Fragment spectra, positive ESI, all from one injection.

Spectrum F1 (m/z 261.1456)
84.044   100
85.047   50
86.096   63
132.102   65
Mass differences fit C5H7NO3 to 132.102. [M+H]+ of C11H20N2O5; probably gamma-Glutamylleucine, CC(C)CC(NC(=O)CCC(N)C(=O)O)C(=O)O or a near isomer. Likely class: Carboxylic acids and derivatives. Eluted at 506 s. Collision energy 20.
Structure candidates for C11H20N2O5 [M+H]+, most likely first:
- gamma-Glutamylleucine, CC(C)CC(NC(=O)CCC(N)C(=O)O)C(=O)O (40%)
- gamma-Glu-Ile, CCC(C)C(NC(=O)CCC(N)C(=O)O)C(=O)O (26%)
- Glu-Leu, CC(C)CC(NC(=O)C(N)CCC(=O)O)C(=O)O (13%)
- 2-[[(4S)-4-amino-4-carboxybutanoyl]amino]hexanoic acid, CCCCC(NC(=O)CCC(N)C(=O)O)C(=O)O (5%)
- none of these (16%)

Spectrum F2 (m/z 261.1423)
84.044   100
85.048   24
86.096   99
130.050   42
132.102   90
Mass differences fit C5H7NO3 to 132.102. Ion C11H21N2O5+, likely [M+H]+ of C11H20N2O5; structure open. Likely class: Carboxylic acids and derivatives. Eluted at 508 s. Collision energy 20.
Structure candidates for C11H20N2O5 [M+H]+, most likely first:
- gamma-Glutamylleucine, CC(C)CC(NC(=O)CCC(N)C(=O)O)C(=O)O (12%)
- gamma-Glu-Ile, CCC(C)C(NC(=O)CCC(N)C(=O)O)C(=O)O (5%)
- none of these (83%)

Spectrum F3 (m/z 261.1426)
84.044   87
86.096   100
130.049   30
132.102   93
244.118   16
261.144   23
Mass differences fit NH3 to 244.118, C5H7NO3 to 132.102. Tentatively gamma-Glutamylleucine, CC(C)CC(NC(=O)CCC(N)C(=O)O)C(=O)O or a related isomer (C11H20N2O5, [M+H]+). Likely class: Carboxylic acids and derivatives. Eluted at 510 s. Collision energy 20.
Structure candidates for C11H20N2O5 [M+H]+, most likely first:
- gamma-Glutamylleucine, CC(C)CC(NC(=O)CCC(N)C(=O)O)C(=O)O (57%)
- gamma-Glu-Ile, CCC(C)C(NC(=O)CCC(N)C(=O)O)C(=O)O (15%)
- 2-[[(4S)-4-amino-4-carboxybutanoyl]amino]hexanoic acid, CCCCC(NC(=O)CCC(N)C(=O)O)C(=O)O (8%)
- none of these (20%)

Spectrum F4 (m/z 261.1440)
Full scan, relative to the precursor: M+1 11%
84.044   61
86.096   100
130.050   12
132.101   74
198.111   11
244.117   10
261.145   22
Mass differences fit NH3 to 244.117, C5H7NO3 to 132.101. Tentatively gamma-Glutamylleucine, CC(C)CC(NC(=O)CCC(N)C(=O)O)C(=O)O or a related isomer (C11H20N2O5, [M+H]+). Likely class: Carboxylic acids and derivatives. Eluted at 517 s. Collision energy 20.
Structure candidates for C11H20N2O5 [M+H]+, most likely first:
- gamma-Glutamylleucine, CC(C)CC(NC(=O)CCC(N)C(=O)O)C(=O)O (58%)
- gamma-Glu-Ile, CCC(C)C(NC(=O)CCC(N)C(=O)O)C(=O)O (15%)
- 2-[[(4S)-4-amino-4-carboxybutanoyl]amino]hexanoic acid, CCCCC(NC(=O)CCC(N)C(=O)O)C(=O)O (8%)
- none of these (19%)

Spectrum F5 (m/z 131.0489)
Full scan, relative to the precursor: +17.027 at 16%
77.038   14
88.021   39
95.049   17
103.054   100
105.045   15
Mass differences fit CO to 103.054. Tentatively Cinnamic acid, O=C(O)C=Cc1ccccc1 (C9H8O2, [M+H-H2O]+). Eluted at 530 s. Collision energy 20.
Structure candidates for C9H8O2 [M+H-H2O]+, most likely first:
- Cinnamic acid, O=C(O)C=Cc1ccccc1 (64%)
- none of these (36%)

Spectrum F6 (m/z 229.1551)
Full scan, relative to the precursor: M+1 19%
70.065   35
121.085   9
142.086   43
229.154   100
Best ion formula, uncertain: C11H21N2O3+. Eluted at 531 s. Collision energy 20.

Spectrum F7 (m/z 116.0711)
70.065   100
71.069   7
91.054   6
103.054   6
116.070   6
Mass differences fit CH2O2 to 70.065. Ion C5H10NO2+, likely [M+H]+ of C5H9NO2; structure open. Eluted at 534 s. Collision energy 20.
Structure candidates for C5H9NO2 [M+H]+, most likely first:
- Proline, O=C(O)C1CCCN1 (32%)
- 2-amino-3-methylbut-3-enoic acid, C=C(C)C(N)C(=O)O (6%)
- Allylglycine, C=CCC(N)C(=O)O (4%)
- none of these (58%)

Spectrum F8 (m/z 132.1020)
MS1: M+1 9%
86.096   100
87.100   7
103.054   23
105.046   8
Mass differences fit CH2O2 to 86.096. Tentatively Leucine, CC(C)CC(N)C(=O)O or a related isomer (C6H13NO2, [M+H]+). Likely class: Carboxylic acids and derivatives. Eluted at 545 s. Collision energy 20.
Structure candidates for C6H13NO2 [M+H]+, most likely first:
- Leucine, CC(C)CC(N)C(=O)O (58%)
- none of these (42%)

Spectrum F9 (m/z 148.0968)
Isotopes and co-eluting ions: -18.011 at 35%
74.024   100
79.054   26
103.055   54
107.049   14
Ion formula C6H14NO3+; adduct and structure open. A better scan would help confirm this. Eluted at 545 s. Collision energy 20.

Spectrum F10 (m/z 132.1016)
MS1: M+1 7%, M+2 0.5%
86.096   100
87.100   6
Mass differences fit CH2O2 to 86.096. Tentatively Leucine, CC(C)CC(N)C(=O)O or a related isomer (C6H13NO2, [M+H]+). Likely class: Carboxylic acids and derivatives. Eluted at 550 s. Collision energy 20.
Structure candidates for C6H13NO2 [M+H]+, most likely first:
- Leucine, CC(C)CC(N)C(=O)O (58%)
- Isoleucine, CCC(C)C(N)C(=O)O (7%)
- none of these (35%)

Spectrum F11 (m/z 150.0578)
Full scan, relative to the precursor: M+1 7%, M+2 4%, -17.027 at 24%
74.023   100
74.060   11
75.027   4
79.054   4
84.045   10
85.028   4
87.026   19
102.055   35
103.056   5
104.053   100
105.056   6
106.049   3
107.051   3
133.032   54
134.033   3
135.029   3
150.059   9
Mass differences fit NH3 to 133.032, CH2O2 to 104.053, CH4S to 102.055. [M+H]+ of C5H11NO2S, probably Methionine, CSCCC(N)C(=O)O. Likely class: Carboxylic acids and derivatives. Eluted at 550 s. Collision energy 20.
Structure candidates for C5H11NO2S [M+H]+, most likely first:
- Methionine, CSCCC(N)C(=O)O (85%)
- none of these (15%)

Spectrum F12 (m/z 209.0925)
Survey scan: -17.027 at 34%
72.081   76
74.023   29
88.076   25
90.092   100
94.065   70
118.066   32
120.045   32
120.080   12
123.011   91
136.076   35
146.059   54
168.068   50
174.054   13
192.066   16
Mass differences fit NH3 to 192.066, H2O + NH3 to 174.054. Ion formula C10H13N2O3+; adduct and structure open. Likely class: Organooxygen compounds. Eluted at 555 s. Collision energy 20.

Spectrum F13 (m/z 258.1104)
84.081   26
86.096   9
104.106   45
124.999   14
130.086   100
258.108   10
Ion formula C8H21NO6P+; adduct and structure open. Likely class: Glycerophospholipids. A better scan would help confirm this. Eluted at 559 s. Collision energy 20.

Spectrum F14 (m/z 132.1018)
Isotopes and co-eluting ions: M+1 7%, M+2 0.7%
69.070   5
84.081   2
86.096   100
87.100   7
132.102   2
Mass differences fit CH2O2 to 86.096. Ion C6H14NO2+, likely [M+H]+ of C6H13NO2; structure open. Eluted at 562 s. Collision energy 20.
Structure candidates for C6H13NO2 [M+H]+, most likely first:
- Isoleucine, CCC(C)C(N)C(=O)O (18%)
- Leucine, CC(C)CC(N)C(=O)O (8%)
- Norleucine, CCCCC(N)C(=O)O (5%)
- none of these (69%)

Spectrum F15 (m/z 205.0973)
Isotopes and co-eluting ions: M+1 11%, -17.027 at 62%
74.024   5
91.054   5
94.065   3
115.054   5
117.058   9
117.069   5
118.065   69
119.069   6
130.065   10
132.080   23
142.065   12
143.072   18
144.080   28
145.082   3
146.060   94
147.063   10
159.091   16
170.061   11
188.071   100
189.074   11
Mass differences fit NH3 to 188.071, H2O + NH3 to 170.061, CH2O2 to 159.091. [M+H]+ of C11H12N2O2, probably Tryptophan, NC(Cc1c[nH]c2ccccc12)C(=O)O. Likely class: Indoles and derivatives. A better scan would help confirm this. Eluted at 566 s. Collision energy 20.
Structure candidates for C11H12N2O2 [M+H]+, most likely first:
- Tryptophan, NC(Cc1c[nH]c2ccccc12)C(=O)O (79%)
- none of these (21%)

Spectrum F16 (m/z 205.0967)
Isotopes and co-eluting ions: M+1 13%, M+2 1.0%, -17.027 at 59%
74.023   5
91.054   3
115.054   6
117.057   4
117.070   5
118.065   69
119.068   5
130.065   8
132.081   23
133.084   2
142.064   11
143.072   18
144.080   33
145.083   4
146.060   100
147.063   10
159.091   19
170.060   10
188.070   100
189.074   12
Mass differences fit NH3 to 188.070, CH2O2 to 159.091. [M+H]+ of C11H12N2O2, probably Tryptophan, NC(Cc1c[nH]c2ccccc12)C(=O)O. Likely class: Indoles and derivatives. Eluted at 568 s. Collision energy 20.
Structure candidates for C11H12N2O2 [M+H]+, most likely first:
- Tryptophan, NC(Cc1c[nH]c2ccccc12)C(=O)O (82%)
- none of these (18%)

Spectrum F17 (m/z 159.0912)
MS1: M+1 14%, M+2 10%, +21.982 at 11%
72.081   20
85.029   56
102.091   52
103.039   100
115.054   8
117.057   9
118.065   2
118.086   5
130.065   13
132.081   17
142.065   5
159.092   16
Mass differences fit HCN to 132.081. Best ion formula, uncertain: C10H11N2+. The call may need more than this one scan. Some main peaks are unassigned, so the spectrum may be mixed. Eluted at 570 s. Collision energy 20.

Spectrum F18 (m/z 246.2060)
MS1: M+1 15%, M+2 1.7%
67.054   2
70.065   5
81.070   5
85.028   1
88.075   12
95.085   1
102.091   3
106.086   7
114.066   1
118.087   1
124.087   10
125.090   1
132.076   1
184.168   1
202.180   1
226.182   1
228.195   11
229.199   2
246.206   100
Mass differences fit H2O to 228.195. Best ion formula, uncertain: C13H28NO3+. Eluted at 574 s. Collision energy 20.

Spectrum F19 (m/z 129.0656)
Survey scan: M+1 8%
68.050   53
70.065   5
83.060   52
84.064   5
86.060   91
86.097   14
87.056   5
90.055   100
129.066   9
Mass differences fit HNCO to 86.060, CH2O2 to 83.060. Ion C5H9N2O2+, likely [M+H]+ of C5H8N2O2; structure open. Likely class: Carboxylic acids and derivatives. Eluted at 577 s. Collision energy 20.
Structure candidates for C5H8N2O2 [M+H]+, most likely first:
- 2-Amino-4-cyanobutanoic acid, N#CCCC(N)C(=O)O (7%)
- 3-methyl-4,5-dihydro-1H-pyrazole-5-carboxylic acid, CC1=NNC(C(=O)O)C1 (4%)
- 1,4,5,6-tetrahydropyridazine-6-carboxylic acid, O=C(O)C1CCC=NN1 (4%)
- none of these (85%)

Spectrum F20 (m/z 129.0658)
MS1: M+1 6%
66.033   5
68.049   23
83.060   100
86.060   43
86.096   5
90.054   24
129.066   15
Mass differences fit HNCO to 86.060, CH2O2 to 83.060. Ion C5H9N2O2+, likely [M+H]+ of C5H8N2O2; structure open. Likely class: Carboxylic acids and derivatives. Eluted at 581 s. Collision energy 20.
Structure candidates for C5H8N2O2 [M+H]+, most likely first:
- 2-Amino-4-cyanobutanoic acid, N#CCCC(N)C(=O)O (7%)
- 3-methyl-4,5-dihydro-1H-pyrazole-5-carboxylic acid, CC1=NNC(C(=O)O)C1 (4%)
- 1,4,5,6-tetrahydropyridazine-6-carboxylic acid, O=C(O)C1CCC=NN1 (4%)
- none of these (85%)

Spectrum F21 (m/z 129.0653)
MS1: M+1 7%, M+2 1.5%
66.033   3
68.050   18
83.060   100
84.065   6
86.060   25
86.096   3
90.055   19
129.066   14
Mass differences fit HNCO to 86.060, CH2O2 to 83.060. Ion C5H9N2O2+, likely [M+H]+ of C5H8N2O2; structure open. Likely class: Carboxylic acids and derivatives. Eluted at 582 s. Collision energy 20.
Structure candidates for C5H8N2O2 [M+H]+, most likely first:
- 2-Amino-4-cyanobutanoic acid, N#CCCC(N)C(=O)O (7%)
- 3-methyl-4,5-dihydro-1H-pyrazole-5-carboxylic acid, CC1=NNC(C(=O)O)C1 (4%)
- 1,4,5,6-tetrahydropyridazine-6-carboxylic acid, O=C(O)C1CCC=NN1 (4%)
- none of these (85%)

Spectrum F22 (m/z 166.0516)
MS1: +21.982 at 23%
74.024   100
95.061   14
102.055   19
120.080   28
[M+H]+ of C5H11NO3S, probably Methionine sulfoxide, C[S+]([O-])CCC(N)C(=O)O. A better scan would help confirm this. Eluted at 585 s. Collision energy 20.
Structure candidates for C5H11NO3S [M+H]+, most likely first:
- Methionine sulfoxide, C[S+]([O-])CCC(N)C(=O)O (75%)
- none of these (25%)

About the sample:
Source: Homo sapiens
MS platform: Bruker Impact II QqTOF
Study design: Serum metabolomics of adults with NAFLD-related cirrhosis, grouped as compensated or decompensated at baseline. The study asks whether serum metabolic signatures support gut microbial signatures of hepatic decompensation.
This injection: material: serum; method: HILIC; SeQuant ZIC-pHILIC Column; Bruker Impact II QqTOF; clinical group: compensated NAFLD-related cirrhosis; chromatography: HILIC; SeQuant ZIC-pHILIC Column
Project: Cirrhosis-related metabolomics study
Accession: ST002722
